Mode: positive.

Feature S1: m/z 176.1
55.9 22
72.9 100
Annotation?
Likely inorganic or metal-containing ion. A better scan would help confirm this. Estimated probability 0.76. Observed at 11.3 min.

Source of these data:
Mass spectrometer: ABI Sciex 5600 TripleTOF
This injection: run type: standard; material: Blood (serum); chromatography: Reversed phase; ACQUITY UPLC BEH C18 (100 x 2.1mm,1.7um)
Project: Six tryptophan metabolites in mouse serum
